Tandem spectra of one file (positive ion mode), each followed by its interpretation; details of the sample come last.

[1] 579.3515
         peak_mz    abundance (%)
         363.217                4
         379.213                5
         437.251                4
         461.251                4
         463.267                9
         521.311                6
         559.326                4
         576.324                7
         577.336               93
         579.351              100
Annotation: Ranked ion formulas (unconfirmed): C27H51N2O11+ (100% of fragment height). Eluted at 5.5 min.

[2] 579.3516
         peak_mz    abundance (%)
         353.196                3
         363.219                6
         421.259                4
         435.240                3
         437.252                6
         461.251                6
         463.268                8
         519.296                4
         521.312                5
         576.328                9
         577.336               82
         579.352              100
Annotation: Ranked ion formulas (unconfirmed): C32H51O9+ (96% of fragment height); C30H52NaO9+ (100% of fragment height). Eluted at 5.6 min.

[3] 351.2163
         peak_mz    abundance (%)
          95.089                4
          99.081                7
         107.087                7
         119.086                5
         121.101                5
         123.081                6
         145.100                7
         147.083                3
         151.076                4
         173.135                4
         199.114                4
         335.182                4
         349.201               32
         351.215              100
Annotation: Best ion formula, uncertain: C20H31O5+. A better scan would help confirm this. Eluted at 5.5 min.
Peak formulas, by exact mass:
99.081 C6H11O+
107.087 C8H11+
119.086 C9H11+
121.101 C9H13+
123.081 C8H11O+
145.100 C11H13+
147.083 C10H11O+
151.076 C9H11O2+
173.135 C13H17+ (loss of C7H14O5)
351.215 precursor

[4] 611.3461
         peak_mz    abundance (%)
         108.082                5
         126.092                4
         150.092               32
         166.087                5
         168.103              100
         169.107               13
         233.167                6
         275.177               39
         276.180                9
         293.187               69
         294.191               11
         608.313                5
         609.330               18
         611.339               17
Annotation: Ion C33H47N4O7+, likely [M+H]+ of C33H46N4O7; structure open. Likely class: Tetrapyrroles and derivatives. Eluted at 5.3 min.
Peak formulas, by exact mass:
108.082 C7H10N+
126.092 C7H12NO+
150.092 C9H12NO+
166.087 C9H12NO2+
168.103 C9H14NO2+
233.167 C14H21N2O+
275.177 C16H23N2O2+
293.187 C16H25N2O3+

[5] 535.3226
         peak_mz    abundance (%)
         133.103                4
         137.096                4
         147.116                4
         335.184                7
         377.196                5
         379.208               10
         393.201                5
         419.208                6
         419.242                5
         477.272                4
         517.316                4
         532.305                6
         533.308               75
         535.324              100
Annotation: Ranked ion formulas (unconfirmed): C25H47N2O10+ (96% of fragment height). Eluted at 5.6 min.

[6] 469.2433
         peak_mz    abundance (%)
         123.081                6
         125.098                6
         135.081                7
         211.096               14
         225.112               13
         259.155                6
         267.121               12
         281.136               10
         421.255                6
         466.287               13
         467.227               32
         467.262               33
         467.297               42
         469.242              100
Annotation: Ion formula C22H38NaO9+; adduct and structure open. Eluted at 5.6 min.

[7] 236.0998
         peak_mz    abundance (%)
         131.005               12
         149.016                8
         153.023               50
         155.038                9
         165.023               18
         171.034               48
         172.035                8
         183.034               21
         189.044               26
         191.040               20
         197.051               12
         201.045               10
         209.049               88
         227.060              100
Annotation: Likely calcium adduct ion: CaC8H22NO2S+. Eluted at 5.4 min.

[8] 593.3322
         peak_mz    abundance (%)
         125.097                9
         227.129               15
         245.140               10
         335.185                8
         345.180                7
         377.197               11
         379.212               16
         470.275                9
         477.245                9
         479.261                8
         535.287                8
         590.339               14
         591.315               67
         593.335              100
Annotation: Best ion formula, uncertain: C30H50NaO10+. A better scan would help confirm this. Eluted at 5.7 min.
Peak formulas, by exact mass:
125.097 C8H13O+
345.180 C13H29O10+
477.245 C24H38NaO8+ (loss of C6H12O2)
479.261 C24H40NaO8+ (loss of C6H10O2)
535.287 C27H44NaO9+ (loss of C3H6O)
593.335 precursor

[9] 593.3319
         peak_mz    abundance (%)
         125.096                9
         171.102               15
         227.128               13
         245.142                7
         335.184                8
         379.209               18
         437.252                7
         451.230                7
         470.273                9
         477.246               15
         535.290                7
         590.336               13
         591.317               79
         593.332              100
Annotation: Ranked ion formulas (unconfirmed): C30H50NaO10+ (94% of fragment height); C32H49O10+ (90% of fragment height). Eluted at 5.8 min.

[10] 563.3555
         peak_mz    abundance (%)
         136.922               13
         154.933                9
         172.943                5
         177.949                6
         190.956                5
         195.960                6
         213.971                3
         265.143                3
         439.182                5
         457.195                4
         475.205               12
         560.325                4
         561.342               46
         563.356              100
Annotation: Best ion formula, uncertain: C30H52NaO8+. A better scan would help confirm this. Eluted at 5.5 min.

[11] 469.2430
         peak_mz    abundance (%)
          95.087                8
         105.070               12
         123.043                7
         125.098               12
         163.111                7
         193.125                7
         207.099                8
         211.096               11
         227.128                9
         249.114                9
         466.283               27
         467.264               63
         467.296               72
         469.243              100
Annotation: Best ion formula, uncertain: C22H38NaO9+. Eluted at 5.6 min.

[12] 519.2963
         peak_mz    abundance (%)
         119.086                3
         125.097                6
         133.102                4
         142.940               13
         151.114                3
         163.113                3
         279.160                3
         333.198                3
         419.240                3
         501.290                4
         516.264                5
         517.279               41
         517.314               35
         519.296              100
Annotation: Best ion formula, uncertain: C27H44NaO8+. A better scan would help confirm this. Eluted at 5.6 min.

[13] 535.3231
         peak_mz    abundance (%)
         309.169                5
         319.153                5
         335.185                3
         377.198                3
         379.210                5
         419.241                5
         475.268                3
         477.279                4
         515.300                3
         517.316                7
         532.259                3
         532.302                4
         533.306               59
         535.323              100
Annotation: Precursor loses H2O to 517.316. Ranked ion formulas (unconfirmed): C30H48O6P+ (96% of fragment height); C25H47N2O10+ (96% of fragment height). If C30H48O6P+: main product ions: 517.316 C30H46O5P+, 477.279 C27H42O5P+, 475.268 C27H40O5P+. Eluted at 5.4 min.

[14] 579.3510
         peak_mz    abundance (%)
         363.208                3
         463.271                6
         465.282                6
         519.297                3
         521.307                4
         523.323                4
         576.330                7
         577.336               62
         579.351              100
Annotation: Ranked ion formulas (unconfirmed): C39H47O4+ (89% of fragment height). The first would be C39H46O4 as [M+H]+. If C39H47O4+: fragments: 523.323 C36H43O3+, 521.307 C36H41O3+, 519.297 C36H39O3+, 465.282 C33H37O2+, 463.271 C33H35O2+. Eluted at 5.3 min.

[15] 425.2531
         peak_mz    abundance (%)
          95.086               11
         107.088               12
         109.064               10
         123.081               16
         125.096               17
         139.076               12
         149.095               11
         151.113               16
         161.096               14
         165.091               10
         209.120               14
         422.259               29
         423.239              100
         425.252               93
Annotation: Best ion formula, uncertain: C21H38NaO7+. Another ion of the same compound would help confirm this. Eluted at 5.7 min.
Peak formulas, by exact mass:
95.086 C7H11+
107.088 C8H11+
123.081 C8H11O+
139.076 C8H11O2+
151.113 C10H15O+
209.120 C12H17O3+
425.252 precursor

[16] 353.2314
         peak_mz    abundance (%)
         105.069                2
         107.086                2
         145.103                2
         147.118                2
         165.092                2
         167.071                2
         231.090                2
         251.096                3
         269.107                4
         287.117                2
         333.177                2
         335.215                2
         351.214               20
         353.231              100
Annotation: Ion formula C18H34NaO5+; adduct and structure open. A better scan would help confirm this. Eluted at 5.3 min.

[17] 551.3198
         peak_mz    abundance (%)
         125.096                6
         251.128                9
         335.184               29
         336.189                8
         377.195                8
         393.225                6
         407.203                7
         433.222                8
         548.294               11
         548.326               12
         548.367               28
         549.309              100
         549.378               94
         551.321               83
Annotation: Best ion formula, uncertain: C28H48NaO9+. Eluted at 5.7 min.

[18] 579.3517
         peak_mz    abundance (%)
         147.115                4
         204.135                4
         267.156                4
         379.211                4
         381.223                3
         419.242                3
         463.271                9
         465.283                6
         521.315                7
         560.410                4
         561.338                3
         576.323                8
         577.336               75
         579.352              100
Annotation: Ranked ion formulas (unconfirmed): C27H51N2O11+ (93% of fragment height). Eluted at 5.3 min.

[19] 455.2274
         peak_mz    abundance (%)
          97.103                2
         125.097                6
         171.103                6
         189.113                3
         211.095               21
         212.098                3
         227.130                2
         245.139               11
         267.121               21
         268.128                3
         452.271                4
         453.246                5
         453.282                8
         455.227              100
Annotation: Best ion formula, uncertain: C21H36NaO9+. Eluted at 5.4 min.
Peak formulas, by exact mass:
97.103 C7H13+
125.097 C8H13O+
171.103 C9H15O3+
189.113 C9H17O4+
211.095 C9H16NaO4+
227.130 C12H19O4+
455.227 precursor

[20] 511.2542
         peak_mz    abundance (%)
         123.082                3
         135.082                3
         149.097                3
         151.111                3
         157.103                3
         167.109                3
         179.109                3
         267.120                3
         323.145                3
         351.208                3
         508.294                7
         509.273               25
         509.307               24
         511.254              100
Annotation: Best ion formula, uncertain: C24H40NaO10+. A better scan would help confirm this. Eluted at 5.5 min.

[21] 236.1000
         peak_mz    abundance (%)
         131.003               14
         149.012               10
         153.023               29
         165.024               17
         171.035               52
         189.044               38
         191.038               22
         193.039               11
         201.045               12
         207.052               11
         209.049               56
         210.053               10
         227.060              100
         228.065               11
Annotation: Likely calcium adduct ion: CaC8H22NO2S+. Eluted at 5.5 min.

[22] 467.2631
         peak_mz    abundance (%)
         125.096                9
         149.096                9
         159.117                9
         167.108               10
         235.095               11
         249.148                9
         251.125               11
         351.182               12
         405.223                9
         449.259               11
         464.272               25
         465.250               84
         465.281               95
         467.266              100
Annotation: Best ion formula, uncertain: C23H40NaO8+. A better scan would help confirm this. Eluted at 5.3 min.

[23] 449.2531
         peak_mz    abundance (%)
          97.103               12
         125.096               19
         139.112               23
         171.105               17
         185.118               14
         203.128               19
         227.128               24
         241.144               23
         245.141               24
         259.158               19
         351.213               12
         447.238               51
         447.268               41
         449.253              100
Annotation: Fragments with one fitting formula: 97.103 C7H13+. Eluted at 5.6 min.

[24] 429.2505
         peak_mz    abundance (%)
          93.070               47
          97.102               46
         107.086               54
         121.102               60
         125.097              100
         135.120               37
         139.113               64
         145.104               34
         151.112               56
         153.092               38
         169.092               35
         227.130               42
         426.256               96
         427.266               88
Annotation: Ion C22H37O8+, likely [M+H]+ of C22H36O8; structure open. Eluted at 5.7 min.
Peak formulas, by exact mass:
93.070 C7H9+
97.102 C7H13+
107.086 C8H11+
121.102 C9H13+
125.097 C8H13O+
135.120 C10H15+
139.113 C9H15O+
151.112 C10H15O+
153.092 C9H13O2+
227.130 C12H19O4+

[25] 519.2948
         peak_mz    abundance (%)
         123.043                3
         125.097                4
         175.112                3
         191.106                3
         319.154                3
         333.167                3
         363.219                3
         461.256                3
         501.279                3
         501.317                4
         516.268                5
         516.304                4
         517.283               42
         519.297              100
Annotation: Best ion formula, uncertain: C27H44NaO8+. A better scan would help confirm this. Eluted at 5.6 min.

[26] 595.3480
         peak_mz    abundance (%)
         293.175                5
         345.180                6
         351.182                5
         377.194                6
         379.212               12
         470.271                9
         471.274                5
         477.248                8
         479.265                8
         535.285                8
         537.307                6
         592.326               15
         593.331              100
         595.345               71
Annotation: Best ion formula, uncertain: C30H52NaO10+. Eluted at 5.5 min.

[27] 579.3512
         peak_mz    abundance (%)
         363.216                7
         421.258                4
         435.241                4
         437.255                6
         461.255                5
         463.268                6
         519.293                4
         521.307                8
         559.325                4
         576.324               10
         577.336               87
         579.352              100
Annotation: Ranked ion formulas (unconfirmed): C39H47O4+ (93% of fragment height). Eluted at 5.6 min.

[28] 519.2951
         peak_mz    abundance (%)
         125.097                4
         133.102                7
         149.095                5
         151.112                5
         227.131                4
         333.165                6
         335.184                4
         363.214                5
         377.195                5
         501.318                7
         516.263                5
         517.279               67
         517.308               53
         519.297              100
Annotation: Best ion formula, uncertain: C27H44NaO8+. A better scan would help confirm this. Eluted at 5.8 min.

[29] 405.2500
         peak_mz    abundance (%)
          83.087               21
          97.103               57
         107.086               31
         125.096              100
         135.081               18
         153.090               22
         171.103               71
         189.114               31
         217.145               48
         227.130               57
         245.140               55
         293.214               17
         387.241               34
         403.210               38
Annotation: Best ion formula, uncertain: C20H37O8+. Eluted at 5.3 min.
Peak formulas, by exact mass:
83.087 C6H11+
97.103 C7H13+
107.086 C8H11+
125.096 C8H13O+
135.081 C9H11O+
153.090 C9H13O2+
171.103 C9H15O3+
189.114 C9H17O4+
217.145 C11H21O4+ (loss of C9H16O4)
227.130 C12H19O4+ (loss of C8H18O4)
245.140 C12H21O5+ (loss of C8H16O3)
293.214 C18H29O3+ (loss of C2H8O5)
387.241 C20H35O7+ (loss of H2O)

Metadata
Organism or sample type: Homo sapiens
Mass spectrometer: maXis
Study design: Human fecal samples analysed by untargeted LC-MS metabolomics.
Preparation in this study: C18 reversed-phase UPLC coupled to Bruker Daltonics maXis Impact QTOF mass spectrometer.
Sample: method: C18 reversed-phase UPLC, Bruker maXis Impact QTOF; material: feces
Dataset: ONR - Human- QTOF
